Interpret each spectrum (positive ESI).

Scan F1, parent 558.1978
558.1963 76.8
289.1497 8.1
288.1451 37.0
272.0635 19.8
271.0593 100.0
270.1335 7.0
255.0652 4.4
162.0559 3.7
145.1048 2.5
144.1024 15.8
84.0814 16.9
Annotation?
Composition C28H32NO11+; not identified further. Elutes at 239 s.

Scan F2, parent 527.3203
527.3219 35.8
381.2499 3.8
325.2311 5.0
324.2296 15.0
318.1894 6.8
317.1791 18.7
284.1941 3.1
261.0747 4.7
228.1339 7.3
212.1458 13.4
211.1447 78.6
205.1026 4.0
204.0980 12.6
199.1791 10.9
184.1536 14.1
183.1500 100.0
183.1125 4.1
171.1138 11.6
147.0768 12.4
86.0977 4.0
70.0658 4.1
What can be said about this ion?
[M+H]+ of C24H42N6O7; a weak lead is CC(C)CC(NC(=O)CNC(=O)C(CC(C)C)NC(=O)C1CCCN1)C(=O)NCC(=O)NC(C)C(=O)O or something close to it. Class: Polypeptides. Elutes at 203 s.
Annotated peaks: 527.3219: C24H43N6O7+ (precursor); 324.2296: C17H30N3O3+; 317.1791: C8H25N6O7+; 228.1339: C10H18N3O3+; 211.1447: C11H19N2O2+; 204.0980: C7H14N3O4+; 183.1500: C10H19N2O+; 183.1125: C9H15N2O2+; 171.1138: C8H15N2O2+; 147.0768: C5H11N2O3+; 70.0658: C4H8N+

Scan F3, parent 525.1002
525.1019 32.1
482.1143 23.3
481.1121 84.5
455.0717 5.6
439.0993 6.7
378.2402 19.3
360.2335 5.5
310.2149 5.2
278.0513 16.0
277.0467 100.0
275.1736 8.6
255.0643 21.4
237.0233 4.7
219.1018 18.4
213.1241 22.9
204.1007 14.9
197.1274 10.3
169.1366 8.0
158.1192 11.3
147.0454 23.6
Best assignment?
[M+Na]+ of C24H22O12; probably Malonyldaidzin, O=C(O)CC(=O)OCC1OC(Oc2ccc3c(=O)c(-c4ccc(O)cc4)coc3c2)C(O)C(O)C1O or a near isomer. Elutes at 237 s.
Candidates for C24H22O12 [M+Na]+, with the chance of each: Malonyldaidzin, O=C(O)CC(=O)OCC1OC(Oc2ccc3c(=O)c(-c4ccc(O)cc4)coc3c2)C(O)C(O)C1O 41%; O=C(O)CC(=O)OCC1OC(Oc2cc(O)c3c(=O)c(-c4ccccc4)coc3c2)C(O)C(O)C1O 7%; not listed 52%
Annotated peaks: 525.1019: C24H22NaO12+ (precursor); 481.1121: C23H22NaO10+ (loss of CO2); 439.0993: C21H20NaO9+ (loss of C3H2O3); 277.0467: C15H10NaO4+; 255.0643: C13H12NaO4+; 219.1018: C13H15O3+

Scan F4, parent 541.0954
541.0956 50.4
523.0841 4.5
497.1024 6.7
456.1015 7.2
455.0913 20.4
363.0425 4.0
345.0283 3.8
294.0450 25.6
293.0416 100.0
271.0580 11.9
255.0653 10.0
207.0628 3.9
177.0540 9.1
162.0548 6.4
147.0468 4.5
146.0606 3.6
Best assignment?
[M+Na]+ of C24H22O13; probably Malonylgenistin, O=C(O)CC(=O)OCC1OC(Oc2cc(O)c3c(=O)c(-c4ccc(O)cc4)coc3c2)C(O)C(O)C1O or a near isomer. Elutes at 254 s.
Candidates for C24H22O13 [M+Na]+, with the chance of each: Malonylgenistin, O=C(O)CC(=O)OCC1OC(Oc2cc(O)c3c(=O)c(-c4ccc(O)cc4)coc3c2)C(O)C(O)C1O 23%; O=C(O)CC(=O)OCC1OC(Oc2cc(O)c3c(=O)cc(-c4ccc(O)cc4)oc3c2)C(O)C(O)C1O 16%; not listed 61%
Annotated peaks: 541.0956: C24H22NaO13+ (precursor); 523.0841: C24H20NaO12+ (loss of H2O); 293.0416: C15H10NaO5+; 271.0580: C13H12NaO5+; 255.0653: C15H11O4+; 177.0540: C10H9O3+

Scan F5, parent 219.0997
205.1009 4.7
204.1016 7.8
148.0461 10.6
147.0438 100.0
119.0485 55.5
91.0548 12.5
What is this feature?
Composition C11H16NaO3+; not identified further. Another ion of the same compound would help confirm this. Elutes at 223 s.

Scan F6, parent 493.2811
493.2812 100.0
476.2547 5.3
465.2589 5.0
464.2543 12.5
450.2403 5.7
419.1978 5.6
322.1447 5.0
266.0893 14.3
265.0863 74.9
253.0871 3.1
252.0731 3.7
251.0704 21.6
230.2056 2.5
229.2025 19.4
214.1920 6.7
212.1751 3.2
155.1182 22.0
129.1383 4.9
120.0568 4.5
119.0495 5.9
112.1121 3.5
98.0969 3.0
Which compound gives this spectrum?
[M+H]+ of C28H36N4O4; a weak lead is O=C1C2c3cc(ccc3OC2c2ccc(O)cc2)C2CC(O)=NCCCN1CCCCNCCCN2 or something close to it. Class: 2-arylbenzofuran flavonoids. Elutes at 211 s.
Candidates for C28H36N4O4 [M+H]+, with the chance of each: O=C1C2c3cc(ccc3OC2c2ccc(O)cc2)C2CC(O)=NCCCN1CCCCNCCCN2 35%; O=C1CC2NCCCNCCCCN(CCCN1)C(=O)C=Cc1ccc(O)c(c1)Oc1ccc2cc1 12%; O=C1CC2NCCCNCCCCN(CCCN1)C(=O)C1c3c(cccc32)OC1c1ccc(O)cc1 11%; O=C1CC2NCCCCNCCCN(CCCN1)C(=O)C1c3cc2ccc3OC1c1ccc(O)cc1 6%; not listed 36%
Annotated peaks: 493.2812: C28H37N4O4+ (precursor); 476.2547: C28H34N3O4+ (loss of NH3); 464.2543: C27H34N3O4+ (loss of CH3N); 450.2403: C26H32N3O4+ (loss of C2H5N); 419.1978: C25H27N2O4+ (loss of C3H10N2); 322.1447: C20H20NO3+ (loss of C8H17N3O); 265.0863: C17H13O3+; 253.0871: C16H13O3+; 251.0704: C16H11O3+; 229.2025: C11H25N4O+; 214.1920: C11H24N3O+; 155.1182: C8H15N2O+; 129.1383: C7H17N2+; 120.0568: C6H6N3+; 119.0495: C8H7O+; 112.1121: C7H14N+

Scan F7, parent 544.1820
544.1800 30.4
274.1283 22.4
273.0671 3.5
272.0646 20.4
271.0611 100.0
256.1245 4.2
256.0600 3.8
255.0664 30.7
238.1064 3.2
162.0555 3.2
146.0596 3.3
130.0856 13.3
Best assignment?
Tentative composition C27H30NO11+. Elutes at 234 s.
Annotated peaks: 544.1800: C27H30NO11+ (precursor); 274.1283: C12H20NO6+; 271.0611: C15H11O5+; 255.0664: C15H11O4+; 130.0856: C6H12NO2+

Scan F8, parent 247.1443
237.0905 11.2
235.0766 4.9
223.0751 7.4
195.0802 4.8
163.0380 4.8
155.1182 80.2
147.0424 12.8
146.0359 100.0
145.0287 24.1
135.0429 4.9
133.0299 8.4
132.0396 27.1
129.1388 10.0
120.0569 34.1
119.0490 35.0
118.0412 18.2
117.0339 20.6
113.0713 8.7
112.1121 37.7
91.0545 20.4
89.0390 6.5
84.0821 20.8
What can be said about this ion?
Ranked ion formulas (unconfirmed): C14H19N2O2+ (score 0.62, explains 70%). Assuming C14H19N2O2+: peaks explained: 155.1182 C8H15N2O+, 145.0287 C9H5O2+, 119.0490 C8H7O+, 117.0339 C8H5O+, 113.0713 C5H9N2O+, 112.1121 C7H14N+, 91.0545 C7H7+, 89.0390 C7H5+. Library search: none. Elutes at 212 s.

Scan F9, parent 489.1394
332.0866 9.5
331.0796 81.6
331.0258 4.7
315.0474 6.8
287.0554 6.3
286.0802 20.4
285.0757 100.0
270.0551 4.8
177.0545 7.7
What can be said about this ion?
Tentative composition C24H25O11+. Another ion of the same compound would help confirm this. Elutes at 254 s.

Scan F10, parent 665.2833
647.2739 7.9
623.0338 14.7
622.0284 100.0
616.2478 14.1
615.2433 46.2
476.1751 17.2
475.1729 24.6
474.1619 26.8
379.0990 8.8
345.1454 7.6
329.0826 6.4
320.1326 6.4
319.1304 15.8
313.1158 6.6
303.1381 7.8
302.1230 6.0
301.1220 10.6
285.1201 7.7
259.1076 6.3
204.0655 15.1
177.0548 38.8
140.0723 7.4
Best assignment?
Tentative composition C34H41N4O10+. Elutes at 255 s.

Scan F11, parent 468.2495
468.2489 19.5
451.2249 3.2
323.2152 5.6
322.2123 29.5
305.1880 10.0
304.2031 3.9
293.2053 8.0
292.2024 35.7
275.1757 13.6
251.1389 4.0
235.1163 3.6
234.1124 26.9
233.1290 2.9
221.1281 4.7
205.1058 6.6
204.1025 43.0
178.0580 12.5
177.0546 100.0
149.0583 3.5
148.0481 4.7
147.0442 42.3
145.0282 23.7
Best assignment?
[M+H]+ of C26H33N3O5; a weak lead is COc1cc(C=CC(=O)NCCCCN(CCCN)C(=O)C=Cc2ccc(O)cc2)ccc1O or something close to it. Class: Cinnamic acids and derivatives. Elutes at 231 s.
Candidates for C26H33N3O5 [M+H]+, with the chance of each: COc1cc(C=CC(=O)NCCCCN(CCCN)C(=O)C=Cc2ccc(O)cc2)ccc1O 12%; COc1cc(C=CC(=O)NCCCCNCCCNC(=O)C=Cc2ccc(O)cc2)ccc1O 11%; COc1cc(C=CC(=O)N(CCCCN)CCCNC(=O)C=Cc2ccc(O)cc2)ccc1O 10%; COc1cc(C=CC(=O)NCCCNCCCCNC(=O)C=Cc2ccc(O)cc2)ccc1O 5%; not listed 62%
Annotated peaks: 468.2489: C26H34N3O5+ (precursor); 322.2123: C17H28N3O3+ (loss of C9H6O2); 305.1880: C20H23N3+•; 292.2024: C16H26N3O2+ (loss of C10H8O3); 275.1757: C16H23N2O2+ (loss of C10H11NO3); 234.1124: C13H16NO3+; 221.1281: C12H17N2O2+; 204.1025: C12H14NO2+; 177.0546: C10H9O3+; 147.0442: C9H7O2+; 145.0282: C9H5O2+

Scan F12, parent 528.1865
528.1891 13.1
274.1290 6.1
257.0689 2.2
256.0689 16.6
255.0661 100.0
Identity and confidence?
Ranked ion formulas (unconfirmed): C19H34N3O12S+ (score 0.09, explains 95%). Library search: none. Elutes at 215 s.

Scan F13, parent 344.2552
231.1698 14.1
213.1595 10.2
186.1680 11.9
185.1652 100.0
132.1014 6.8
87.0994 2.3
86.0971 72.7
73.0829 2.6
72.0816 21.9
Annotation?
[M+H]+ of C17H33N3O4; a weak lead is Val-Leu-Ile, CCC(C)C(NC(=O)C(CC(C)C)NC(=O)C(N)C(C)C)C(=O)O or something close to it. Class: Polypeptides. Elutes at 228 s.
Candidates for C17H33N3O4 [M+H]+, with the chance of each: Val-Ile-Ile, CCC(C)C(NC(=O)C(NC(=O)C(N)C(C)C)C(C)CC)C(=O)O 6%; Val-Ile-Leu, CCC(C)C(NC(=O)C(N)C(C)C)C(=O)NC(CC(C)C)C(=O)O 4%; Val-Leu-Ile, CCC(C)C(NC(=O)C(CC(C)C)NC(=O)C(N)C(C)C)C(=O)O 3%; not listed 87%
Annotated peaks: 231.1698: C11H23N2O3+ (loss of C6H11NO); 213.1595: C11H21N2O2+ (loss of C6H13NO2); 185.1652: C10H21N2O+ (loss of C7H13NO3); 132.1014: C6H14NO2+; 86.0971: C5H12N+; 72.0816: C4H10N+

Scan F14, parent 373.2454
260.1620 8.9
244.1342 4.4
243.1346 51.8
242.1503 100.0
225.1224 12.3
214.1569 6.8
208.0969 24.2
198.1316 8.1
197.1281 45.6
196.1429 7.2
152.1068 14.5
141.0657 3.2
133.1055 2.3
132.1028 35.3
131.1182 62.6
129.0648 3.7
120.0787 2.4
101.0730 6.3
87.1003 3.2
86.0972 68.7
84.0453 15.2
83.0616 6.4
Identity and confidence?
[M+H]+ of C17H32N4O5; a weak lead is Gln-Leu-Ile, CCC(C)C(NC(=O)C(CC(C)C)NC(=O)C(N)CCC(N)=O)C(=O)O or something close to it. Elutes at 216 s.
Annotated peaks: 244.1342: C15H18NO2+ (loss of C2H15N3O3); 243.1346: C11H19N2O4+ (loss of C6H14N2O); 242.1503: C11H20N3O3+ (loss of C6H13NO2); 197.1281: C10H17N2O2+ (loss of C7H16N2O3); 152.1068: C9H14NO+; 132.1028: C6H14NO2+; 131.1182: C6H15N2O+; 86.0972: C5H12N+; 84.0453: C4H6NO+

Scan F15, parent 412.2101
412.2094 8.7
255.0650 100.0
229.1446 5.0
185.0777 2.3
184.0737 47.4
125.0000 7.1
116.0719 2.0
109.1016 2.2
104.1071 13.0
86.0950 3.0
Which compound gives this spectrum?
Composition C17H35NO8P+; not identified further. Elutes at 212 s.

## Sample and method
Source given for the study: food metagenome
MS platform: maXis
Extract: ethanol-water
Material: food
Method: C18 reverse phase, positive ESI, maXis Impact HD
Title: GFOP - Food - Plate1-26;28
